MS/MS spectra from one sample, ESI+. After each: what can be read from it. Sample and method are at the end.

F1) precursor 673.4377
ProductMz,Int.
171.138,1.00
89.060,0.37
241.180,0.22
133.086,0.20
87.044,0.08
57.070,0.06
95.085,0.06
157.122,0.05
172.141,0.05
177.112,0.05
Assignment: Best ion formula, uncertain: C32H65O14+. Retention 317 s.
Peak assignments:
  57.070 C4H9+
  87.044 C4H7O2+
  89.060 C4H9O2+
  95.085 C7H11+
  157.122 C9H17O2+
  171.138 C10H19O2+
  177.112 C8H17O4+
  241.180 C14H25O3+

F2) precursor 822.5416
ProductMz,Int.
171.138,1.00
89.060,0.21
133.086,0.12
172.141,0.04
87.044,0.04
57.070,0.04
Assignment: [M+NH4]+ of C38H76O17, probably CCCCCCCC(=O)OCCOCCOCCOCCOCCOCCOCCOCCOCCOCCOCCOCCOCCOCCOCCO. Class: Fatty Acyls. Retention 319 s.
Peak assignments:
  89.060 C4H9O2+
  171.138 C10H19O2+
Structure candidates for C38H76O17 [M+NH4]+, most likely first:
  0.73 CCCCCCCC(=O)OCCOCCOCCOCCOCCOCCOCCOCCOCCOCCOCCOCCOCCOCCOCCO
  0.04 CCCCC(CC)C(=O)OCCOCCOCCOCCOCCOCCOCCOCCOCCOCCOCCOCCOCCOCCOCCO
  0.23 none of these

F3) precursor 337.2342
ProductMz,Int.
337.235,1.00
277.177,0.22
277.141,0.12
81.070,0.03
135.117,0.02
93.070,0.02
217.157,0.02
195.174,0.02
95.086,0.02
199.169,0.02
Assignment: Ion C18H34NaO4+, likely [M+Na]+ of C18H34O4; structure open. Retention 331 s.
Peak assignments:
  81.070 C6H9+
  93.070 C7H9+
  95.086 C7H11+
  135.117 C10H15+
  195.174 C13H23O+ (C5H11NaO3 lost)
  199.169 C12H23O2+ (C6H11NaO2 lost)
  217.157 C13H22NaO+ (C5H12O3 lost)
  277.177 C15H26NaO3+ (C3H8O lost)
  337.235 C18H34NaO4+ precursor

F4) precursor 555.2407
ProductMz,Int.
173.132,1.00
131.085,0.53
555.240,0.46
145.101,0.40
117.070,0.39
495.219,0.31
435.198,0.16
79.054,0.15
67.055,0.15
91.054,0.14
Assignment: Ion C25H40NaO12+, likely [M+Na]+ of C25H40O12; structure open. Another ion of the same compound would help confirm this. Retention 319 s.
Peak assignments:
  67.055 C5H7+
  79.054 C6H7+
  91.054 C7H7+
  117.070 C9H9+
  131.085 C10H11+
  145.101 C11H13+
  173.132 C13H17+
  435.198 C21H32NaO8+ (C4H8O4 lost)
  495.219 C23H36NaO10+ (C2H4O2 lost)
  555.240 C25H40NaO12+ precursor

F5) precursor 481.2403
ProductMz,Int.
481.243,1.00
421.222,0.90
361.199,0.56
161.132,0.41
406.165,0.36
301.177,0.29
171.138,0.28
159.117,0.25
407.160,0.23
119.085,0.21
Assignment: Best ion formula, uncertain: C23H38NaO9+. Retention 324 s.
Peak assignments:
  119.085 C9H11+
  159.117 C12H15+
  161.132 C12H17+
  171.138 C10H19O2+
  301.177 C17H26NaO3+ (C6H12O6 lost)
  361.199 C19H30NaO5+ (C4H8O4 lost)
  421.222 C23H33O7+ (H5NaO2 lost)
  481.243 C23H38NaO9+ precursor

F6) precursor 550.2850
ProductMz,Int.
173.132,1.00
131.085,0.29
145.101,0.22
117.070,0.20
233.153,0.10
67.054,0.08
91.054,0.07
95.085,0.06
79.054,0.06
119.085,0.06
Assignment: Ion C25H44NO12+, likely [M+NH4]+ of C25H40O12; structure open. Retention 320 s.
Peak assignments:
  67.054 C5H7+
  79.054 C6H7+
  91.054 C7H7+
  95.085 C7H11+
  117.070 C9H9+
  119.085 C9H11+
  131.085 C10H11+
  145.101 C11H13+
  173.132 C13H17+
  233.153 C15H21O2+

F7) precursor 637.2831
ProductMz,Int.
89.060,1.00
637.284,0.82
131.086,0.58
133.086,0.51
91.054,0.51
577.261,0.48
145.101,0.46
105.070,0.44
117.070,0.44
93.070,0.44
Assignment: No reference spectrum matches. Formula candidates: C32H45O13+ 0.40; C25H50O16P+ 0.14. Precursor loses C2H4O2 to 577.261. Low-mass fragments fit 145.101 C11H13+, 131.086 C10H11+, 117.070 C9H9+, 105.070 C8H9+, 93.070 C7H9+, 91.054 C7H7+, 89.060 C4H9O2+. Commonly read as 91.054 (benzyl or tropylium), 89.060 (polyethylene glycol unit), though other structures fit. Retention 321 s.

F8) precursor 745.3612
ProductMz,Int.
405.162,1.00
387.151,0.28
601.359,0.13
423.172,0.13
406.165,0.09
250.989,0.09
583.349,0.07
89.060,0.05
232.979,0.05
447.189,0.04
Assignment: Best ion formula, uncertain: C36H57O16+. This scan alone may not settle the call. Retention 325 s.
Peak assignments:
  89.060 C4H9O2+
  387.151 C14H27O12+
  405.162 C14H29O13+
  423.172 C14H31O14+
  583.349 C31H51O10+ (C5H6O6 lost)
  601.359 C31H53O11+ (C5H4O5 lost)

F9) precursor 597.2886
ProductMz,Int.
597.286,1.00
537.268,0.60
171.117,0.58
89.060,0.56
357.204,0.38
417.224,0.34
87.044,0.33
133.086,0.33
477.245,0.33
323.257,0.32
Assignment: Ion C28H46NaO12+, likely [M+Na]+ of C28H46O12; structure open. Retention 330 s.
Peak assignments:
  87.044 C4H7O2+
  89.060 C4H9O2+
  171.117 C13H15+
  357.204 C20H30NaO4+
  417.224 C22H34NaO6+ (C6H12O6 lost)
  477.245 C24H38NaO8+ (C4H8O4 lost)
  537.268 C26H42NaO10+ (C2H4O2 lost)
  597.286 C28H46NaO12+ precursor

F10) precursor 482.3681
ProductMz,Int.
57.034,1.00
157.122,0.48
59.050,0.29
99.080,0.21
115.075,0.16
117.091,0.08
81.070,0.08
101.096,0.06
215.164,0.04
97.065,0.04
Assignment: Ion C24H52NO8+, likely [M+NH4]+ of C24H48O8; structure open. Retention 331 s.
Peak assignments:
  57.034 C3H5O+
  59.050 C3H7O+
  81.070 C6H9+
  99.080 C6H11O+
  101.096 C6H13O+
  115.075 C6H11O2+
  117.091 C6H13O2+
  157.122 C9H17O2+
Structure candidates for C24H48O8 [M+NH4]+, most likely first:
  0.10 C=CCOCC(C)OCC(C)OCC(C)OCC(C)OCC(C)OCC(C)OCC(C)O (in silico)
  0.08 1,5,9,13,17,21,25,29-octaoxacyclodotriacontane, C1COCCCOCCCOCCCOCCCOCCCOCCCOCCCOC1
  0.82 none of these

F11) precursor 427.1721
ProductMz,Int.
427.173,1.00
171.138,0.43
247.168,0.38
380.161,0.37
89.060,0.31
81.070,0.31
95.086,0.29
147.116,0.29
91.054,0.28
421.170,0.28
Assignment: Best ion formula, uncertain: C22H28NaO7+. This scan alone may not settle the call. Retention 330 s.
Peak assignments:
  81.070 C6H9+
  89.060 C4H9O2+
  91.054 C7H7+
  95.086 C7H11+
  147.116 C11H15+
  171.138 C10H19O2+
  247.168 C16H23O2+ (C6H5NaO5 lost)
  380.161 C21H25NaO5+•
  427.173 C22H28NaO7+ precursor

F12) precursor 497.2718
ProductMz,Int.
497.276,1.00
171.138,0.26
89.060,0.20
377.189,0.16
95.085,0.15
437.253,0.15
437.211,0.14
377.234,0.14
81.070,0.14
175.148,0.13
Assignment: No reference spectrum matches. No confident formula. Precursor loses C2H4O2 to 437.253. Low-mass fragments fit 171.138 C10H19O2+, 95.085 C7H11+, 89.060 C4H9O2+, 81.070 C6H9+. Commonly read as 89.060 (polyethylene glycol unit), though other structures fit. Retention 326 s.

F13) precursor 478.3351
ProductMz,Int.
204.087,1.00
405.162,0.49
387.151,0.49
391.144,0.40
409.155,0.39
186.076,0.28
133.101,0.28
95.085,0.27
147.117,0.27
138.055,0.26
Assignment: Best ion formula, uncertain: C22H49NNaO8+. Another ion of the same compound would help confirm this. Retention 330 s.
Peak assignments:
  95.085 C7H11+
  138.055 C7H8NO2+
  147.117 C11H15+
  186.076 C8H12NO4+
  204.087 C8H14NO5+

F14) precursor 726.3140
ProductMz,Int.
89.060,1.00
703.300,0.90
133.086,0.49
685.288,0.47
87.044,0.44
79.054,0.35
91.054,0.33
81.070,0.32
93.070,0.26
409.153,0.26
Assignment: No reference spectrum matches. No confident formula. Low-mass fragments fit 93.070 C7H9+, 91.054 C7H7+, 89.060 C4H9O2+, 87.044 C4H7O2+, 81.070 C6H9+, 79.054 C6H7+. Commonly read as 91.054 (benzyl or tropylium), 89.060 (polyethylene glycol unit), though other structures fit. Retention 325 s.

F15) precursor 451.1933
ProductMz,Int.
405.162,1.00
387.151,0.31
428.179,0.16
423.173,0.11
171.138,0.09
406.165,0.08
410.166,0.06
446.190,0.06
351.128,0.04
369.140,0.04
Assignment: Best ion formula, uncertain: C21H32NaO9+. Another ion of the same compound would help confirm this. Some main peaks are unassigned, so the spectrum may be mixed. Retention 320 s.

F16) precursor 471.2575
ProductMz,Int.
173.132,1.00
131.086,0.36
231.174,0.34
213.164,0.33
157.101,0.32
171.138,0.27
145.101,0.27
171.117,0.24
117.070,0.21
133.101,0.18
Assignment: Best ion formula, uncertain: C24H39O9+. Retention 324 s.
Peak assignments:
  117.070 C9H9+
  131.086 C10H11+
  145.101 C11H13+
  157.101 C12H13+
  171.117 C13H15+
  171.138 C10H19O2+
  173.132 C13H17+
  213.164 C16H21+
  231.174 C16H23O+

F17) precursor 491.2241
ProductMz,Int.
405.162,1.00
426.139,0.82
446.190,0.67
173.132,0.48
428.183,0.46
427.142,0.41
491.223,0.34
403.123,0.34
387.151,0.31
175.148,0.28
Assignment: Ion C24H36NaO9+, likely [M+Na]+ of C24H36O9; structure open. Retention 325 s.
Peak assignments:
  173.132 C13H17+
  175.148 C13H19+
  446.190 C22H31NaO8+•
  491.223 C24H36NaO9+ precursor

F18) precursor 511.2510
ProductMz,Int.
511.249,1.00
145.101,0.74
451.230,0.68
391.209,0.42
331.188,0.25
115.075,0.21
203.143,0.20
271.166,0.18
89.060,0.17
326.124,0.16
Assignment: [M+Na]+ of C24H40O10; a weak lead is (4,6,8,10-tetraacetyloxy-7-propylundecan-2-yl) acetate, CCCC(C(CC(C)OC(C)=O)OC(C)=O)C(CC(CC(C)OC(C)=O)OC(C)=O)OC(C)=O or something close to it. Retention 317 s.
Peak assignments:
  89.060 C4H9O2+
  115.075 C6H11O2+
  145.101 C11H13+
  203.143 C14H19O+
  271.166 C16H24NaO2+
  331.188 C18H28NaO4+ (C6H12O6 lost)
  391.209 C20H32NaO6+ (C4H8O4 lost)
  451.230 C22H36NaO8+ (C2H4O2 lost)
  511.249 C24H40NaO10+ precursor
Structure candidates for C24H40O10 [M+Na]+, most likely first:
  0.11 (4,6,8,10-tetraacetyloxy-7-propylundecan-2-yl) acetate, CCCC(C(CC(C)OC(C)=O)OC(C)=O)C(CC(CC(C)OC(C)=O)OC(C)=O)OC(C)=O
  0.89 none of these

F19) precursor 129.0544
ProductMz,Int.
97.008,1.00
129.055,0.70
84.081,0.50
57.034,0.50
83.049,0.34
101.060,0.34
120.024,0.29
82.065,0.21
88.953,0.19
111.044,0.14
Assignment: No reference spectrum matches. No confident formula. Precursor loses H2O to 111.044, CO to 101.060, CH2O2 to 83.049. Low-mass fragments fit 111.044 C6H7O2+, 101.060 C5H9O2+, 83.049 C5H7O+, 57.034 C3H5O+. Retention 328 s.

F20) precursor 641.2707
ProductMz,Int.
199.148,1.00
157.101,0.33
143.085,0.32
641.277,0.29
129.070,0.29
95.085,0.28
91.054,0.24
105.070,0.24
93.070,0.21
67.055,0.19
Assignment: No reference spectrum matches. Formula candidates: C38H41O9+ 0.08. Low-mass fragments fit 157.101 C12H13+, 143.085 C11H11+, 129.070 C10H9+, 105.070 C8H9+, 95.085 C7H11+, 93.070 C7H9+, 91.054 C7H7+, 67.055 C5H7+. Commonly read as 91.054 (benzyl or tropylium), though other structures fit. Retention 331 s.

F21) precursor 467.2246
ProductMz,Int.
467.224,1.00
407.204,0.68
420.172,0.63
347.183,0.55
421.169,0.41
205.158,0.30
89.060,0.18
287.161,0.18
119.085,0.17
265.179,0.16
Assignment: Ion C22H36NaO9+, likely [M+Na]+ of C22H36O9; structure open. Retention 325 s.
Peak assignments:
  89.060 C4H9O2+
  119.085 C9H11+
  205.158 C14H21O+
  265.179 C16H25O3+
  287.161 C16H24NaO3+ (C6H12O6 lost)
  347.183 C18H28NaO5+ (C4H8O4 lost)
  407.204 C20H32NaO7+ (C2H4O2 lost)
  467.224 C22H36NaO9+ precursor

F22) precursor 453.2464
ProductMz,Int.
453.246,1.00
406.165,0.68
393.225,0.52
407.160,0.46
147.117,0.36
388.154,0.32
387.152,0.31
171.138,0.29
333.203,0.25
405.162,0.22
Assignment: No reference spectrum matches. No confident formula. Precursor loses C2H4O2 to 393.225. Low-mass fragments fit 171.138 C10H19O2+, 147.117 C11H15+. Retention 327 s.

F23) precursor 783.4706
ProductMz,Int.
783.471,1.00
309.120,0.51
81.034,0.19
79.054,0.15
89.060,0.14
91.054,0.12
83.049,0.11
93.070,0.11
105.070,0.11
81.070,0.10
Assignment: Ion formula C36H72NaO16+; adduct and structure open. Class: Fatty Acyls. Another ion of the same compound would help confirm this. Retention 318 s.
Peak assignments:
  79.054 C6H7+
  81.034 C5H5O+
  81.070 C6H9+
  83.049 C5H7O+
  89.060 C4H9O2+
  91.054 C7H7+
  93.070 C7H9+
  105.070 C8H9+
  783.471 C36H72NaO16+ precursor

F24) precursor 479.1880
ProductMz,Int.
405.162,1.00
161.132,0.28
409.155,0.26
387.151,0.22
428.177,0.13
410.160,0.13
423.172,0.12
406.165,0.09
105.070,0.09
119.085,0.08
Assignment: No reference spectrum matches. No confident formula. Low-mass fragments fit 161.132 C12H17+, 119.085 C9H11+, 105.070 C8H9+. Retention 324 s.

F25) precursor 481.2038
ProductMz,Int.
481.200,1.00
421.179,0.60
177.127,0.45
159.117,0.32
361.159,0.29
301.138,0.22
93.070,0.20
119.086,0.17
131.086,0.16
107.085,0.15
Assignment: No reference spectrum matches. No confident formula. Low-mass fragments fit 159.117 C12H15+, 131.086 C10H11+, 119.086 C9H11+, 107.085 C8H11+, 93.070 C7H9+. Retention 318 s.

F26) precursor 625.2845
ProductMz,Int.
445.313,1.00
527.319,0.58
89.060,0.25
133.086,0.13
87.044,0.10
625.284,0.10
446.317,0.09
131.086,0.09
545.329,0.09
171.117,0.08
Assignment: Ion C26H50NaO13S+, likely [M+Na]+ of C26H50O13S; structure open. Another ion of the same compound would help confirm this. Retention 317 s.
Peak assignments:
  87.044 C4H7O2+
  89.060 C4H9O2+
  131.086 C10H11+
  171.117 C13H15+
  445.313 C22H46NaO7+ (C4H4O6S lost)
  527.319 C26H48NaO9+ (H2O4S lost)
  545.329 C26H50NaO10+ (SO3 lost)
  625.284 C26H50NaO13S+ precursor

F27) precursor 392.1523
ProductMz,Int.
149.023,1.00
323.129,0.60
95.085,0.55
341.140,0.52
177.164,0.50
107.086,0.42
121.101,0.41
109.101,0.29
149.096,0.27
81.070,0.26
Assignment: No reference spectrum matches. Formula candidates: C20H26NO5S+ 0.70. Under C20H26NO5S+: assigned ions: 323.129 C20H19O4+, 177.164 C13H21+, 149.096 C10H13O+, 149.023 C8H5O3+, 121.101 C9H13+, 109.101 C8H13+, 107.086 C8H11+, 95.085 C7H11+, 81.070 C6H9+. Retention 323 s.

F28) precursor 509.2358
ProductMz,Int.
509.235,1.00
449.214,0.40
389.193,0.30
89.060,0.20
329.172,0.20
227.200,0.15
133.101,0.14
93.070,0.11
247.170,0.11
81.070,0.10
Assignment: Ion C24H38NaO10+, likely [M+Na]+ of C24H38O10; structure open. Retention 328 s.
Peak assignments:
  81.070 C6H9+
  89.060 C4H9O2+
  93.070 C7H9+
  227.200 C14H27O2+
  247.170 C16H23O2+
  329.172 C18H26NaO4+ (C6H12O6 lost)
  389.193 C20H30NaO6+ (C4H8O4 lost)
  449.214 C22H34NaO8+ (C2H4O2 lost)
  509.235 C24H38NaO10+ precursor

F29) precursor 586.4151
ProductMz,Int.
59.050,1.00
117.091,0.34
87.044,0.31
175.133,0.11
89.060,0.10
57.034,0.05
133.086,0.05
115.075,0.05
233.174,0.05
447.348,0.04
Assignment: Ion C28H60NO11+, likely [M+NH4]+ of C28H56O11; structure open. Class: Organooxygen compounds. Retention 331 s.
Peak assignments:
  57.034 C3H5O+
  59.050 C3H7O+
  87.044 C4H7O2+
  89.060 C4H9O2+
  115.075 C6H11O2+
  117.091 C6H13O2+
  175.133 C9H19O3+
  233.174 C12H25O4+

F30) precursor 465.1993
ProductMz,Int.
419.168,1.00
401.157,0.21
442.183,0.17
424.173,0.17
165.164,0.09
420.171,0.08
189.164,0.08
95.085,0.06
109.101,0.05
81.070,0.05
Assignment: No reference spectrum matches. No confident formula. Low-mass fragments fit 165.164 C12H21+, 109.101 C8H13+, 95.085 C7H11+. Retention 326 s.

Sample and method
Organism: Homo sapiens
Acquired on: Q Exactive
Study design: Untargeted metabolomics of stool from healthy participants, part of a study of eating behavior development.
Material: stool
Extract: ethanol-water (9:1)
Clinical group: healthy
Method: C18 RP-UHPLC, Q Exactive, positive mode
Dataset: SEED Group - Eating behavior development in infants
